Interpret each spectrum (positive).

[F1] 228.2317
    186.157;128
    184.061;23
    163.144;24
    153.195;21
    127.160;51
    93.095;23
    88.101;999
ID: Tentative composition C14H30NO+. This scan alone may not settle the call. RT 447 s.

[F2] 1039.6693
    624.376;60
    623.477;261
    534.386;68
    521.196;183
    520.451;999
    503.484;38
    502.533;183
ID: Tentative composition C52H101N2O14P2+. This scan alone may not settle the call. Some main peaks are unassigned, so the spectrum may be mixed. RT 404 s.

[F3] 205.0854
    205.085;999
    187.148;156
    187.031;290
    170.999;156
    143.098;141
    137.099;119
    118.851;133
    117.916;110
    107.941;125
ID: Tentative composition C12H13O3+. This scan alone may not settle the call. RT 450 s.

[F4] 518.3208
    518.322;206 C24H50NNaO7P+ (precursor)
    459.249;999 C21H41NaO7P+ (C3H9N lost)
    335.256;34
    313.274;730 C19H37O3+
    146.982;986 C2H5NaO4P+
    104.107;24
ID: Tentatively the lipid LPC 16:0 (C24H50NO7P, [M+Na]+). (p = 0.64). RT 427 s.

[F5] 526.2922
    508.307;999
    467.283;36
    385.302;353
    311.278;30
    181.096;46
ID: Composition C27H45NO7P+; not identified further. This scan alone may not settle the call. RT 398 s.

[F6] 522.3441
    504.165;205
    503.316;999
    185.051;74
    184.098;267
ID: Tentative composition C26H51NO7P+. What was isolated is the M+2 isotope of that ion. RT 403 s.

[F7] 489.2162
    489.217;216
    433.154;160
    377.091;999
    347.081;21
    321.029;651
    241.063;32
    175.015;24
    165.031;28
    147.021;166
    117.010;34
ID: Neutral losses: C4H8 to 433.154. Candidate ion formulas, none certain: C23H39O7P2+ (score 0.29, explains 100%). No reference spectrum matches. RT 442 s.

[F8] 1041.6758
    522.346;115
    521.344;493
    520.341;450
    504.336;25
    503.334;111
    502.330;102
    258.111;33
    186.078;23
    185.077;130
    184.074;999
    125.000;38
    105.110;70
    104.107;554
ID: Tentative composition C52H101N2O14P2+. What was isolated is the M+2 isotope of that ion. (p = 0.80). RT 407 s.

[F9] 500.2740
    500.276;185 C23H44NNaO7P+ (precursor)
    458.235;31
    457.233;999 C21H39NaO7P+ (C2H5N lost)
    439.222;154 C21H37NaO6P+ (C2H7NO lost)
    337.274;44 C21H37O3+
    145.998;24
ID: Tentatively the lipid LPE 18:2 (C23H44NO7P, [M+Na]+). (p = 0.52). RT 417 s.

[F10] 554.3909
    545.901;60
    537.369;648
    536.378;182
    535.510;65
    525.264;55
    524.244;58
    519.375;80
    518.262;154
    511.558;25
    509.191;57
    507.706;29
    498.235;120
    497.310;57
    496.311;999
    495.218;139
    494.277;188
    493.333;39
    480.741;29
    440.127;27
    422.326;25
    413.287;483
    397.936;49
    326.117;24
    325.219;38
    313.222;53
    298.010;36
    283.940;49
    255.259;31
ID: Tentative composition C26H57N3O7P+. This scan alone may not settle the call. RT 434 s.

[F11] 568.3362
    568.332;161 C28H52NNaO7P+ (precursor)
    509.263;999 C25H43NaO7P+ (C3H9N lost)
    385.271;61
    363.289;108 C23H39O3+
    146.982;258 C2H5NaO4P+
    104.107;277 C5H14NO+
ID: Likely formula C28H52NO7P ([M+Na]+, ion C28H52NNaO7P+). Class: Glycerophospholipids. (p = 0.92). RT 422 s.

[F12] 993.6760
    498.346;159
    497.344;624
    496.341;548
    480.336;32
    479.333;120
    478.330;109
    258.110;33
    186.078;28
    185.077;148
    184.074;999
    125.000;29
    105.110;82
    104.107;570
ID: Tentative composition C48H101N2O14P2+. What was isolated is the M+2 isotope of that ion. (p = 0.86). RT 447 s.

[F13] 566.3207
    566.322;183 C28H50NNaO7P+ (precursor)
    507.248;999 C25H41NaO7P+ (C3H9N lost)
    383.256;242
    361.274;149 C23H37O3+
    146.982;469 C2H5NaO4P+
    104.107;86 C5H14NO+
ID: Likely the lipid LPC 20:4 (C28H50NO7P, [M+Na]+). (p = 0.86). RT 388 s.

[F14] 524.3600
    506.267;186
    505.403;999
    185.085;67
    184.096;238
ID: Tentative composition C26H53NO7P+. What was isolated is the M+2 isotope of that ion. RT 459 s.

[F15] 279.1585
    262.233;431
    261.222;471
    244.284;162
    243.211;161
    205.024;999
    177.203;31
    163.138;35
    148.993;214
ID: Composition C16H23O4+; not identified further. This scan alone may not settle the call. Some main peaks are unassigned, so the spectrum may be mixed. RT 445 s.

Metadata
Organism or sample type: Homo sapiens
Material: plasma
Method: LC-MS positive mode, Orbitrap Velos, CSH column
Extract: modified Folch chloroform/methanol
Title: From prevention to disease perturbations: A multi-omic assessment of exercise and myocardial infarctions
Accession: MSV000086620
